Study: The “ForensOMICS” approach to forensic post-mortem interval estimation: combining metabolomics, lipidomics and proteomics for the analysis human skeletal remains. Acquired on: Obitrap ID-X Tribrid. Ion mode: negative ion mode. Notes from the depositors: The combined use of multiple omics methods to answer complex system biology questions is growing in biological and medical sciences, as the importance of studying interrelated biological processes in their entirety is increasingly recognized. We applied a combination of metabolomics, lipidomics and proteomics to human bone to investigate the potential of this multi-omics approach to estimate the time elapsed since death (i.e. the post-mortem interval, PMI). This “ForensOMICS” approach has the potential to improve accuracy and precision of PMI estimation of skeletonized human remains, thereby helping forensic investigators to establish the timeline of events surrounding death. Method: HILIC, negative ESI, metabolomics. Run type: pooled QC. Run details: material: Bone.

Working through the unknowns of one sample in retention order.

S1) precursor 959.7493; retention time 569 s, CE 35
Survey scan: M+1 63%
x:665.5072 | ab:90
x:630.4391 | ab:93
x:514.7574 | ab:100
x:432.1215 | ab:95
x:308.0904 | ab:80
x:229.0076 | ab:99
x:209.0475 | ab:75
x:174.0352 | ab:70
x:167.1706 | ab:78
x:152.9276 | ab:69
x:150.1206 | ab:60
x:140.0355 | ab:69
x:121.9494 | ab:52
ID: Best ion formula, uncertain: C65H99O5-. Another ion of the same compound would help confirm this. Much of the strong signal is not assigned to this ion.

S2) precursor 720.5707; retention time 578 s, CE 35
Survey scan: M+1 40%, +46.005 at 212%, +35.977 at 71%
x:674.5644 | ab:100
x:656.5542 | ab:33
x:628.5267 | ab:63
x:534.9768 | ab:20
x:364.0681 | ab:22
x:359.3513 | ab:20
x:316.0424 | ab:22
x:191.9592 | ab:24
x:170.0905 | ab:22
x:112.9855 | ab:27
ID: Losses from the precursor: CH2O2 to 674.5644, CH2O2 + H2O to 656.5542. No confident formula. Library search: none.

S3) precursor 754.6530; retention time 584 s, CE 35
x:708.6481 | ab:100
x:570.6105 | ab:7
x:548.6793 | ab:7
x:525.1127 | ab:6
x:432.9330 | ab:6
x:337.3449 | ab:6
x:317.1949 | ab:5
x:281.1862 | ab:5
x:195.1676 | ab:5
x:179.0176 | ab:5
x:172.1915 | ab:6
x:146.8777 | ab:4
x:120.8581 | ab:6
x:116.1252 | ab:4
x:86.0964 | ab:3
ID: Losses from the precursor: CH2O2 to 708.6481. Main product ions: 708.6481 C44H86NO5-, 337.3449 C23H45O-, 317.1949 C16H29O6-, 179.0176 C5H7O7-. Best ion formula, uncertain: C45H88NO7-. Confidence 0.75. The spectrum may be mixed.

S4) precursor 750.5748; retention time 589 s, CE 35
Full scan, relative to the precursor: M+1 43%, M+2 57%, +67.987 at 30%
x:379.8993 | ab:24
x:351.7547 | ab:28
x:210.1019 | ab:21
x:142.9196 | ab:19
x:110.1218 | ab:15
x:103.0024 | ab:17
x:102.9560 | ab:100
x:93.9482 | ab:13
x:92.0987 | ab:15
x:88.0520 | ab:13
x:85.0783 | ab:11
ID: No confident formula. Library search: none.

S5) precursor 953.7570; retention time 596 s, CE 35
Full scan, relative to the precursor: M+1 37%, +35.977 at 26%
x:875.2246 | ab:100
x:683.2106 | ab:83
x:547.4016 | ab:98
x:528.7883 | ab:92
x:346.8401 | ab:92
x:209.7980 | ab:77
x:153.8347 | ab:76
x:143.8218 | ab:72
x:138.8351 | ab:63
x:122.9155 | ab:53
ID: Best ion formula, uncertain: C63H99O6-. What was isolated is the M+2 isotope of that ion.

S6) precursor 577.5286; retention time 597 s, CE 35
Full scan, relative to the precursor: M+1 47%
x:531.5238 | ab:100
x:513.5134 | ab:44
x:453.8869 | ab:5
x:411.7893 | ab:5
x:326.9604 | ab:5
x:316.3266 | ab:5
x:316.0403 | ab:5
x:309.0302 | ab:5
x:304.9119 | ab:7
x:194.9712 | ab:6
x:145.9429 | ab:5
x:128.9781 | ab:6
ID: Reads as inorganic or metal-containing ion. Confidence 0.80.

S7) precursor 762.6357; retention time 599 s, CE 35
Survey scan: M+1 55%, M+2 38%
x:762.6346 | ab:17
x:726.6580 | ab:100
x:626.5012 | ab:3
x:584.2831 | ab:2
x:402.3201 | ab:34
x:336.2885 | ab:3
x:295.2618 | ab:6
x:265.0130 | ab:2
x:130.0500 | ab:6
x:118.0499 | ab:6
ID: Losses from the precursor: HCl to 726.6580. Fragment formulas: 726.6580 C44H88NO6-, 402.3201 C22H44NO5-, 295.2618 C19H35O2-, 130.0500 C5H8NO3-. Tentatively the lipid Cer 44:0;O5 (C44H89NO6, [M+Cl]-). Confidence 0.63.

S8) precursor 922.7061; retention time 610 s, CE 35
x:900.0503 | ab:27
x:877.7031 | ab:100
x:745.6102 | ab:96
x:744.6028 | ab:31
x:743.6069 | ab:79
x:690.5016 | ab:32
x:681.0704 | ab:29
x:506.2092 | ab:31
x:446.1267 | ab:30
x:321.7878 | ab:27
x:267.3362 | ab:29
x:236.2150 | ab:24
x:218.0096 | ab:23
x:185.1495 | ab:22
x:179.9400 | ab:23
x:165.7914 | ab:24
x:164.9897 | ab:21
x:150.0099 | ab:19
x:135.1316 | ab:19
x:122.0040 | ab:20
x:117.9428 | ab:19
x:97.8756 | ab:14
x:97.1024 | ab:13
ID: Best ion formula, uncertain: C61H93O6-.

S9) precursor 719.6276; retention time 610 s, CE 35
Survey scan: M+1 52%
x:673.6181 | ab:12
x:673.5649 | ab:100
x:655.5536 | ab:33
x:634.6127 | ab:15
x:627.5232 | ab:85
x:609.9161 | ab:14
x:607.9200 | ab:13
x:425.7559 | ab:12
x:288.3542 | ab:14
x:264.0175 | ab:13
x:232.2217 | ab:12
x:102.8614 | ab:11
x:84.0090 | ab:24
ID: Losses from the precursor: CH2O2 to 673.6181. No confident formula. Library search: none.

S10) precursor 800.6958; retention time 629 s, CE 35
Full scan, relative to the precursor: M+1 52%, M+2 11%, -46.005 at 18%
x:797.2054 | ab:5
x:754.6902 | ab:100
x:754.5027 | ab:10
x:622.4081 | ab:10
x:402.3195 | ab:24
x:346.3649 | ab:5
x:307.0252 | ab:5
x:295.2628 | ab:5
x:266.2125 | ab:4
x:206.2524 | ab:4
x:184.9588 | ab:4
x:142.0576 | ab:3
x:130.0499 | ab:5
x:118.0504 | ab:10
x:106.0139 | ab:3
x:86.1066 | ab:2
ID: Losses from the precursor: CH2O2 to 754.6902. Main product ions: 754.6902 C46H92NO6-, 402.3195 C22H44NO5-, 118.0504 C4H8NO3-. Best ion formula, uncertain: C47H94NO8-. Class: Sphingolipids. Confidence 0.77.

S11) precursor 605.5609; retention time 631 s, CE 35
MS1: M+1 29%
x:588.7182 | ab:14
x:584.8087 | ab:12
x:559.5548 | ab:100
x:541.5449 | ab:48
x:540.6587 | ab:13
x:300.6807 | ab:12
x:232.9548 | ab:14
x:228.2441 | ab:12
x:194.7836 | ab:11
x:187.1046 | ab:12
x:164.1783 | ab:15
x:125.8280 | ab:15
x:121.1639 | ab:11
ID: Reads as inorganic or metal-containing ion. Confidence 0.65.

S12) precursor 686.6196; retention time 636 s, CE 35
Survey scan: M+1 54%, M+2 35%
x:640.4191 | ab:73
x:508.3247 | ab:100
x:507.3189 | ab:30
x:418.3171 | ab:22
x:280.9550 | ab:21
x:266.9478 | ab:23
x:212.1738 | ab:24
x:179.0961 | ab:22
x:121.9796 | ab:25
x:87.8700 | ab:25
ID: Best ion formula, uncertain: C42H85ClNO3-. Another ion of the same compound would help confirm this. Much of the strong signal is not assigned to this ion.

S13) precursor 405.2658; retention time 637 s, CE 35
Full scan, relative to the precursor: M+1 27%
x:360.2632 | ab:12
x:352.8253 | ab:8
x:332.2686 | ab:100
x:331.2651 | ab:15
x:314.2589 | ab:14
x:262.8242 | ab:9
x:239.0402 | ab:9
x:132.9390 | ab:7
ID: Losses from the precursor: C2H2O3 to 331.2651. Formula candidates: C24H37O5- (score 0.35, explains 65%). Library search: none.

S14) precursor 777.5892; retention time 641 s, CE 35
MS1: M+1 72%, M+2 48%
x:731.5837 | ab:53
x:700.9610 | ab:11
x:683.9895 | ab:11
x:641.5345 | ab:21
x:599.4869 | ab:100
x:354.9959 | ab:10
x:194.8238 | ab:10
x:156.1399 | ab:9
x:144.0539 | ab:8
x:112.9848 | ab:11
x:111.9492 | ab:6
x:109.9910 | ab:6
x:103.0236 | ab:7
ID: Losses from the precursor: CH2O2 to 731.5837. No confident formula. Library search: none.

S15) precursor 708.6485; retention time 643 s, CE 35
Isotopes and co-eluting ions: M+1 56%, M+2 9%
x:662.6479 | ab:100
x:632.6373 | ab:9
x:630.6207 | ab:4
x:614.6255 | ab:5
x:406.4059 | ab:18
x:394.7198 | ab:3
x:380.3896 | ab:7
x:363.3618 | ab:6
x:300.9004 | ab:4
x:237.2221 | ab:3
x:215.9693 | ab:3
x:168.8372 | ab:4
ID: Peaks explained: 662.6479 C43H84NO3-, 632.6373 C42H82NO2-, 614.6255 C42H80NO-, 406.4059 C27H52NO-, 380.3896 C25H50NO-, 363.3618 C25H47O-. Tentatively the lipid Cer 43:1;O2 (C43H85NO3, [M+HCOO]-). Confidence 0.65.

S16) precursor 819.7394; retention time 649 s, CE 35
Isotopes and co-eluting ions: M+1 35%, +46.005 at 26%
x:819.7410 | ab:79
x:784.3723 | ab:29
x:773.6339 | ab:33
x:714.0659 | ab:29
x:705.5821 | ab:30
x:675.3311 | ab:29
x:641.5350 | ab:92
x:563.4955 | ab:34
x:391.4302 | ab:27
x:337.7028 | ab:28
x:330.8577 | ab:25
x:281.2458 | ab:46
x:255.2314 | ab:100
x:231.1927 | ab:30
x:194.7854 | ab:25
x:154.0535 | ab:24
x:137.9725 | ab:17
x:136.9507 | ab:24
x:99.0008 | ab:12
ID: Best ion formula, uncertain: C52H99O6-. A better scan would help confirm this. Much of the strong signal is not assigned to this ion.
